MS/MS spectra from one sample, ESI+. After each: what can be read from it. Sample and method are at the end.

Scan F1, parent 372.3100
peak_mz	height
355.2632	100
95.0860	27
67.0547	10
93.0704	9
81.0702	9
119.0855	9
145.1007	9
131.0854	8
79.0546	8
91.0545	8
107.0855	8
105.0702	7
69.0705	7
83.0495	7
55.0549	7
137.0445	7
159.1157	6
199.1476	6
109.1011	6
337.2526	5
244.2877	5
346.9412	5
The ion is C21H42NO4+. A better scan would help confirm this. Some main peaks are unassigned, so the spectrum may be mixed. Observed at 5.1 min.

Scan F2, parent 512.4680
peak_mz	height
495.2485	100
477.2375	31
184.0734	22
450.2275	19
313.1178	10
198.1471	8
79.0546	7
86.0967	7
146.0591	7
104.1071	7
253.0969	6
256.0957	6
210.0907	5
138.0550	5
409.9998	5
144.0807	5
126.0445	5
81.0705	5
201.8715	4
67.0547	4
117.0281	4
Low-mass fragments fit 104.1071 C5H14NO+, 86.0967 C5H12N+, 79.0546 C6H7+. Observed at 5.1 min.

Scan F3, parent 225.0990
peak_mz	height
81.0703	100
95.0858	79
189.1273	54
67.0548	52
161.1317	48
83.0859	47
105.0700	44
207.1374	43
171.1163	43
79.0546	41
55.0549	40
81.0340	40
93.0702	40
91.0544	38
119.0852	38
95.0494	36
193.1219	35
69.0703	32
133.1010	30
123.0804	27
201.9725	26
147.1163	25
Low-mass fragments fit 105.0700 C8H9+, 95.0858 C7H11+, 93.0702 C7H9+, 91.0544 C7H7+, 83.0859 C6H11+, 81.0703 C6H9+, 79.0546 C6H7+, 69.0703 C5H9+, 67.0548 C5H7+, 55.0549 C4H7+. Possible markers: 91.0544 (benzyl or tropylium). Observed at 5.1 min.

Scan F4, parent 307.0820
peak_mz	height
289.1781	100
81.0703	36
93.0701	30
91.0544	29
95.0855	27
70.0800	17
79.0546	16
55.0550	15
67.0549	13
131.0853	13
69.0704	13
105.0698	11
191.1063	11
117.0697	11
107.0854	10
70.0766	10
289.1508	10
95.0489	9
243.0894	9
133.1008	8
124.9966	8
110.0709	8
Best ion formula, uncertain: C15H15O7+. The call may need more than this one scan. Observed at 5.1 min.
Peak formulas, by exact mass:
- m/z 55.0550 C4H7+
- m/z 67.0549 C5H7+
- m/z 69.0704 C5H9+
- m/z 79.0546 C6H7+
- m/z 81.0703 C6H9+
- m/z 91.0544 C7H7+
- m/z 93.0701 C7H9+
- m/z 95.0489 C6H7O+
- m/z 95.0855 C7H11+
- m/z 105.0698 C8H9+
- m/z 107.0854 C8H11+ loss of C7H4O7
- m/z 117.0697 C9H9+ loss of C6H6O7
- m/z 131.0853 C10H11+ loss of C5H4O7
- m/z 191.1063 C12H15O2+ loss of C3O5

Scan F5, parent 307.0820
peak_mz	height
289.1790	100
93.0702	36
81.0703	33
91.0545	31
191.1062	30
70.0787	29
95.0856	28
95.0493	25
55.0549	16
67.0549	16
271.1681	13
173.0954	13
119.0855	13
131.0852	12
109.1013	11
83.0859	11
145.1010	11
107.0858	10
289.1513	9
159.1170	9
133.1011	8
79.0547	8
Low-mass fragments fit 159.1170 C12H15+, 109.1013 C8H13+, 107.0858 C8H11+, 95.0856 C7H11+, 93.0702 C7H9+, 91.0545 C7H7+, 83.0859 C6H11+, 81.0703 C6H9+, 79.0547 C6H7+, 67.0549 C5H7+, 55.0549 C4H7+. Possible markers: 91.0545 (benzyl or tropylium). Observed at 5.1 min.

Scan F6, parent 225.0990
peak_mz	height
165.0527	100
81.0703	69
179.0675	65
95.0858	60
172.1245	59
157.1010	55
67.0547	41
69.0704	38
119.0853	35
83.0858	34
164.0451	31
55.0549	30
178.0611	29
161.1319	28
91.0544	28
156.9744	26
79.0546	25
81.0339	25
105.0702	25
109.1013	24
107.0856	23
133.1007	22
Low-mass fragments fit 109.1013 C8H13+, 105.0702 C8H9+, 95.0858 C7H11+, 91.0544 C7H7+, 83.0858 C6H11+, 81.0703 C6H9+, 79.0546 C6H7+, 69.0704 C5H9+, 67.0547 C5H7+, 55.0549 C4H7+. Possible markers: 91.0544 (benzyl or tropylium). Observed at 5.1 min.

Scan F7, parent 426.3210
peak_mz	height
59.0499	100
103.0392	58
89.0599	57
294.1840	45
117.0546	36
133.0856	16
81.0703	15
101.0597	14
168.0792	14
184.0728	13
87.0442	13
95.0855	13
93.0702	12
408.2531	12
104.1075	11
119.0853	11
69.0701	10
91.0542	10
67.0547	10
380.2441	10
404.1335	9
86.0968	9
Best ion formula, uncertain: C24H44NO5+. Observed at 5.1 min.
Peak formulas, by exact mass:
- m/z 59.0499 C3H7O+
- m/z 67.0547 C5H7+
- m/z 69.0701 C5H9+
- m/z 81.0703 C6H9+
- m/z 86.0968 C5H12N+
- m/z 87.0442 C4H7O2+
- m/z 91.0542 C7H7+
- m/z 93.0702 C7H9+
- m/z 95.0855 C7H11+
- m/z 101.0597 C5H9O2+
- m/z 103.0392 C4H7O3+
- m/z 104.1075 C5H14NO+
- m/z 117.0546 C5H9O3+
- m/z 119.0853 C9H11+

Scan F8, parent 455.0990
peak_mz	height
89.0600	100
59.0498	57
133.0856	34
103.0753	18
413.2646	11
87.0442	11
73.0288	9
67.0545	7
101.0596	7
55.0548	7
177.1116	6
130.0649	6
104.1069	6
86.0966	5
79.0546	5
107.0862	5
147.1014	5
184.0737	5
Low-mass fragments fit 107.0862 C8H11+, 104.1069 C5H14NO+, 89.0600 C4H9O2+, 87.0442 C4H7O2+, 86.0966 C5H12N+, 79.0546 C6H7+, 73.0288 C3H5O2+, 67.0545 C5H7+, 59.0498 C3H7O+, 55.0548 C4H7+. Possible markers: 89.0600 (polyethylene glycol unit). Observed at 5.1 min.

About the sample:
Source: Papio
Acquired on: Q Exactive
Study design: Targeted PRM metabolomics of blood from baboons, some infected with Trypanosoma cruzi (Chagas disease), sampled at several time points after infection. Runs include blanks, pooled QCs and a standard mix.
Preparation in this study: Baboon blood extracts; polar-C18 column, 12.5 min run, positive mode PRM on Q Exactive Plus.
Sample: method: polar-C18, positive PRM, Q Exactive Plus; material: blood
Project: Massive UTEP BB Pos PRM 04192019
Accession: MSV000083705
